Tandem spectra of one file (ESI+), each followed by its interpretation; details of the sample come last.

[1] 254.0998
strong (>30%): 87.044 [C4H7O2+] 172.097 [C8H14NO3+ (loss of C2H3NaO2)]
medium (5-30%): 194.079 [C8H13NNaO3+ (loss of C2H4O2)] 254.100 [C10H17NNaO5+ precursor]
weak (<5%): 186.112
Result: Tentatively 2-[acetyl(2-acetyloxyethyl)amino]ethyl acetate, CC(=O)OCCN(CCOC(C)=O)C(C)=O (C10H17NO5, [M+Na]+). Estimated probability 0.65. Retention time: 7.1 min.
Candidates for C10H17NO5 [M+Na]+, with the chance of each: 2-[acetyl(2-acetyloxyethyl)amino]ethyl acetate, CC(=O)OCCN(CCOC(C)=O)C(C)=O: 65%; other: 35%

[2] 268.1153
strong (>30%): 87.044 [C4H7O2+] 90.977 101.060 [C5H9O2+] 172.097 [C8H14NO3+ (loss of C3H5NaO2)] 186.113 [C9H16NO3+ (loss of C2H3NaO2)]
medium (5-30%): 158.964 268.115 [C11H19NNaO5+ precursor]
weak (<5%): 208.094 [C9H15NNaO3+ (loss of C2H4O2)]
Result: Ion C11H19NNaO5+, likely [M+Na]+ of C11H19NO5; structure open. This ion alone may not settle the call. Estimated probability 0.83. Retention time: 7.1 min.

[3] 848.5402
strong (>30%): 86.097 [C5H12N+] 146.982 [C2H5NaO4P+] 597.486 721.476 [C39H71NaO8P+] 780.552
medium (5-30%): 77.885 321.032 575.506
Result: Tentative composition C45H80NNaO10P+. This ion alone may not settle the call. Estimated probability 0.58. Retention time: 7.1 min.

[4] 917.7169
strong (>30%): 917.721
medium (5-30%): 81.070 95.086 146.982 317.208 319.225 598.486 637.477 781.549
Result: Tentative composition C57H98NaO7+. Retention time: 7.1 min.

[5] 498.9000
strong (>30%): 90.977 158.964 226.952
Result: Probably not a sample metabolite as such: salt cluster ion, C7H3O10F6Na6+. Estimated probability 0.96. Retention time: 7.1 min.

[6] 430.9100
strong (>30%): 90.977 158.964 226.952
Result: Reads as inorganic or metal-containing ion. Estimated probability 0.80. Retention time: 7.2 min.

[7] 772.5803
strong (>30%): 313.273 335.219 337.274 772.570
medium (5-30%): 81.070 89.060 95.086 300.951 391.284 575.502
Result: Small ions: 95.086 C7H11+, 89.060 C4H9O2+, 81.070 C6H9+. Retention time: 7.2 min.

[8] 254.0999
strong (>30%): 87.044 [C4H7O2+] 172.097 [C8H14NO3+ (loss of C2H3NaO2)]
medium (5-30%): 194.079 [C8H13NNaO3+ (loss of C2H4O2)] 254.099 [C10H17NNaO5+ precursor]
weak (<5%): 186.113
Result: Tentatively 2-[acetyl(2-acetyloxyethyl)amino]ethyl acetate, CC(=O)OCCN(CCOC(C)=O)C(C)=O (C10H17NO5, [M+Na]+). Estimated probability 0.65. Retention time: 7.2 min.
Candidates for C10H17NO5 [M+Na]+, with the chance of each: 2-[acetyl(2-acetyloxyethyl)amino]ethyl acetate, CC(=O)OCCN(CCOC(C)=O)C(C)=O: 65%; other: 35%

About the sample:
Organism: Zea mays
Acquired on: Q-Exactive
Study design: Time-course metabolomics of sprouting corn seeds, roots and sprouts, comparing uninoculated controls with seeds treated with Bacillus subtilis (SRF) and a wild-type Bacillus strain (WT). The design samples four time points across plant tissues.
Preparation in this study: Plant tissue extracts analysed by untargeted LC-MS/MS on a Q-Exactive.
Sample metadata: time: time point T4; material: root; treatment: uninoculated control
Dataset: Corn Time Laps II
Keywords: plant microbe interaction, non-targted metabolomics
